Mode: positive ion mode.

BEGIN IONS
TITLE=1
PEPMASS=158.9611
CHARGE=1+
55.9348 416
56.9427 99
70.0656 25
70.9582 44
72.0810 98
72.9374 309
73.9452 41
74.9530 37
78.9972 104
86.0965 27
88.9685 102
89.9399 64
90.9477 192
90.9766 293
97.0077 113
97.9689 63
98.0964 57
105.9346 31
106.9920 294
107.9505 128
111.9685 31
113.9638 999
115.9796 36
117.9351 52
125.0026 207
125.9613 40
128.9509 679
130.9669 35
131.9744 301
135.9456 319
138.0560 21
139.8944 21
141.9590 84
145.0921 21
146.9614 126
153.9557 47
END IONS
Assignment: Reads as inorganic or metal-containing ion. Estimated probability 0.80. Retention time: 2.6 min.

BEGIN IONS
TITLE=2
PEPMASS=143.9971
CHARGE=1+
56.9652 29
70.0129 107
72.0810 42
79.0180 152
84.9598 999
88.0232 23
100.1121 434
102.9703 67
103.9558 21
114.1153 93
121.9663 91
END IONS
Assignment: Reads as inorganic or metal-containing ion. A better scan would help confirm this. Estimated probability 0.78. Retention time: 2.7 min.

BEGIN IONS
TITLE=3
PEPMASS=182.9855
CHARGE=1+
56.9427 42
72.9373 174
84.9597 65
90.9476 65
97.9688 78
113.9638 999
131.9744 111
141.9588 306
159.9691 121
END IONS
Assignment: Reads as inorganic or metal-containing ion. Estimated probability 0.80. Retention time: 2.7 min.

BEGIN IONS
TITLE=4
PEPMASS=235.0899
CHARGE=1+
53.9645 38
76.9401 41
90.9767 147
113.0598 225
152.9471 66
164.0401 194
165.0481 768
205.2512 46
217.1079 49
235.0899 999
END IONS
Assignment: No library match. Tentative formulas, best first: C12H15N2OS+ (40% of fragment height). Retention time: 2.7 min.

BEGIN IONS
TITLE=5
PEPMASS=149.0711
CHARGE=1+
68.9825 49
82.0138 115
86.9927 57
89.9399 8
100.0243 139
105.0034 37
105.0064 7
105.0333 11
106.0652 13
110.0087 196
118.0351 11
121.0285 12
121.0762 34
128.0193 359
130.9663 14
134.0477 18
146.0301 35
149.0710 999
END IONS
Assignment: Ion formula probably C8H9N2O+. Retention time: 2.7 min.

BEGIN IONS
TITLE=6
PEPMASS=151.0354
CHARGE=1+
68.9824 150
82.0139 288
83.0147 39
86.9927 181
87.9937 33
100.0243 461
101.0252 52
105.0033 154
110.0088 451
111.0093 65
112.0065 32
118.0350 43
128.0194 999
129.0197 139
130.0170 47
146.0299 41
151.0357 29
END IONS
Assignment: Probably not a sample metabolite as such: magnesium adduct ion, MgC5H7N2O2+. Estimated probability 0.79. Retention time: 2.8 min.

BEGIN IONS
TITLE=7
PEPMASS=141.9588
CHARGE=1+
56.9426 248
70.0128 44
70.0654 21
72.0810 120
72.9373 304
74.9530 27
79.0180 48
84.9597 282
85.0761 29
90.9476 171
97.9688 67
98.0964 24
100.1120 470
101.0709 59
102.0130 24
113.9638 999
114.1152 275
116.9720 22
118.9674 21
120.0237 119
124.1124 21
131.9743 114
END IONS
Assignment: Reads as inorganic or metal-containing ion. Estimated probability 0.80. Retention time: 2.8 min.

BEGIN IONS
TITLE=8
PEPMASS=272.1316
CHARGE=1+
51.9773 45
77.1048 48
84.9597 121
90.9766 627
93.0699 999 C7H9+ (loss of C6H13NO3S)
94.0732 55
105.0699 117 C8H9+ (loss of C5H13NO3S)
107.0855 144 C8H11+ (loss of C5H11NO3S)
110.0964 67 C7H12N+ (loss of C6H10O3S)
111.0440 115 C6H7O2+ (loss of C7H15NOS)
122.0273 91 C3H8NO2S+ (loss of C10H14O)
125.0422 146 C7H9S+ (loss of C6H13NO3)
131.0857 55 C10H11+ (loss of C3H11NO3S)
133.1013 855 C10H13+ (loss of C3H9NO3S)
149.0960 119 C10H13O+ (loss of C3H9NO2S)
151.1118 185 C10H15O+ (loss of C3H7NO2S)
160.0426 75 C6H10NO2S+ (loss of C7H12O)
167.1069 169 C10H15O2+ (loss of C3H7NOS)
168.1385 55 C10H18NO+ (loss of C3H4O2S)
174.9001 156
209.1005 59 C12H17OS+ (loss of CH5NO2)
227.7545 55
255.1215 69
262.2594 57
265.7235 57
270.1809 56
272.1315 865 C13H22NO3S+ precursor
END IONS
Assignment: Ion formula probably C13H22NO3S+. Estimated probability 0.78. Retention time: 2.8 min.

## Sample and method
Organism: Mus sp.
Instrument: Q Exactive
Preparation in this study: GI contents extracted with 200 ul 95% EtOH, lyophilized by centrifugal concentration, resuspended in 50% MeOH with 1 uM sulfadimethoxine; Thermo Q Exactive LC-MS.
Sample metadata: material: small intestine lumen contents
Dataset: Mice GI lumen contents
Keywords: Metabolomics, Mice, Mice GI contents
